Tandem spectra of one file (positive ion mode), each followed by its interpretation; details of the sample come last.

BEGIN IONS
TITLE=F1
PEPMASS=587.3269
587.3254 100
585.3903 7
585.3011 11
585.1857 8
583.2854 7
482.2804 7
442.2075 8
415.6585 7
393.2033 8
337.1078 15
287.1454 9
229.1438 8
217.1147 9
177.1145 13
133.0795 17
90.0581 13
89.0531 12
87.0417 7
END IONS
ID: Ion formula probably C26H51O14+. This scan alone may not settle the call. It comes off at 156 s.

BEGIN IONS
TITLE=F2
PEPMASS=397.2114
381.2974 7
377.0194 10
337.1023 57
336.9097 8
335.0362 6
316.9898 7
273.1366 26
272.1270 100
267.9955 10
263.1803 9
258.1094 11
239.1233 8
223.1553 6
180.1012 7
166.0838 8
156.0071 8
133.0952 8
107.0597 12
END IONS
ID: Ion formula probably C23H29N2O4+. Estimated probability 0.55. It comes off at 196 s.
Fragment ions: 272.1270: C16H18NO3+; 263.1803: C20H23+; 258.1094: C15H16NO3+; 180.1012: C10H14NO2+; 166.0838: C9H12NO2+; 133.0952: C5H13N2O2+; 107.0597: C6H7N2+

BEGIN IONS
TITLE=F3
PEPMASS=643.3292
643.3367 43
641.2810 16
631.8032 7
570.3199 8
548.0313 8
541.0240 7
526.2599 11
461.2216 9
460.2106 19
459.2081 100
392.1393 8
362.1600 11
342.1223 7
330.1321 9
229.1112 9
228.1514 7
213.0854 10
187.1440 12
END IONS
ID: Likely formula C28H46N6O11 ([M+H]+, ion C28H47N6O11+). This scan alone may not settle the call. Estimated probability 0.92. It comes off at 149 s.
Fragment ions: 459.2081: C19H31N4O9+; 362.1600: C19H24NO6+; 229.1112: C5H17N4O6+; 187.1440: C9H19N2O2+

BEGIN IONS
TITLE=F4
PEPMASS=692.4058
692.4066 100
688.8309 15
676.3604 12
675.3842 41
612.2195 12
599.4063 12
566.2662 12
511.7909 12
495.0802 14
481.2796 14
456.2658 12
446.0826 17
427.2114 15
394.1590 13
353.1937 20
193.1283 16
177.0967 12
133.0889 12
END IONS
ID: Composition C30H62NO16+; not identified further. This scan alone may not settle the call. It comes off at 161 s.

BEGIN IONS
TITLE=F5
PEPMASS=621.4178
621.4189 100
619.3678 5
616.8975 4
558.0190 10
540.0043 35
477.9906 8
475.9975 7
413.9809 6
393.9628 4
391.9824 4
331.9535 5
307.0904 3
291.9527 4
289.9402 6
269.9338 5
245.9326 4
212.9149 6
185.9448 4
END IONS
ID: Composition C30H62NaO11+; not identified further. This ion alone may not settle the call. It comes off at 236 s.

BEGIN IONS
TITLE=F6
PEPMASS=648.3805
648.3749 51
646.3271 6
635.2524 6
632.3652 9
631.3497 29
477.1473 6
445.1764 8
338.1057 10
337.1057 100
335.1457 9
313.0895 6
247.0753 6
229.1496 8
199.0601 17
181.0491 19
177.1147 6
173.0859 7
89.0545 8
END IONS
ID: Ion formula probably C28H58NO15+. This scan alone may not settle the call. Estimated probability 0.72. It comes off at 158 s.
Fragment ions: 648.3749: C28H58NO15+ precursor; 631.3497: C28H55O15+ loss of NH3; 338.1057: C12H20NO10+; 337.1057: C20H17O5+; 335.1457: C18H23O6+; 313.0895: C14H17O8+; 247.0753: C17H11O2+; 199.0601: C9H11O5+; 181.0491: C9H9O4+

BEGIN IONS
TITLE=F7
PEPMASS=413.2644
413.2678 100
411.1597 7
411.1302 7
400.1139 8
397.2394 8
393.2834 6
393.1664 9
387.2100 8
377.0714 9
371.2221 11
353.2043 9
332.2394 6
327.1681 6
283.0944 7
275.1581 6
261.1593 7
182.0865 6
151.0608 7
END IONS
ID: Ion formula probably C24H38NaO4+. This scan alone may not settle the call. It comes off at 230 s.

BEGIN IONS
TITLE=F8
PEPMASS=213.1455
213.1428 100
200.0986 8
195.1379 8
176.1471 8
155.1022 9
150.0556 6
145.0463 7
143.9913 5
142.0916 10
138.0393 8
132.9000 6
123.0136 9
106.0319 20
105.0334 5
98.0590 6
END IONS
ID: Ion formula probably C10H22NaO3+. This ion alone may not settle the call. It comes off at 200 s.

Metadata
Species: Homo sapiens
Mass spectrometer: maXis
Clinical group: healthy
Material: feces
Title: DrugMetabolism
